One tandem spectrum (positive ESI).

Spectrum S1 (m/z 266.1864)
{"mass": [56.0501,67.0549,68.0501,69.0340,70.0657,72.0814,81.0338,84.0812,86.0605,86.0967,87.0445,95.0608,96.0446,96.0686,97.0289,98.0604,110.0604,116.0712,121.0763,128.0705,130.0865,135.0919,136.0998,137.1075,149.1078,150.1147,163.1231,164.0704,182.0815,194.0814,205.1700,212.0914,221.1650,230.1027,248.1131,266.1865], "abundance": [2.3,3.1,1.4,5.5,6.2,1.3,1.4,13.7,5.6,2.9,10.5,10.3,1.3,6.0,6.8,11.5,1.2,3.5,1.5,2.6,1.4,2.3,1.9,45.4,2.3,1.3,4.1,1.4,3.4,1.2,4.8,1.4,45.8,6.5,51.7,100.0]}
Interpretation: Losses from the precursor: CH3NO to 221.1650. Low-mass fragments fit 163.1231 C10H15N2+, 137.1075 C8H13N2+, 116.0712 C5H10NO2+, 98.0604 C5H8NO+, 97.0289 C5H5O2+, 95.0608 C5H7N2+, 87.0445 C4H7O2+, 86.0967 C5H12N+, 86.0605 C4H8NO+, 84.0812 C5H10N+, 70.0657 C4H8N+, 69.0340 C4H5O+, 67.0549 C5H7+. Retention time: 2.8 min. CE 57.

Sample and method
Mass spectrometer: Thermo Q Exactive HF hybrid Orbitrap
Treatment: Mefloquinehydrochloride
Dose: 20 µM
Medium: Brain Heart Infusion
Material: bacterial growth medium
Run type: medium control
Sample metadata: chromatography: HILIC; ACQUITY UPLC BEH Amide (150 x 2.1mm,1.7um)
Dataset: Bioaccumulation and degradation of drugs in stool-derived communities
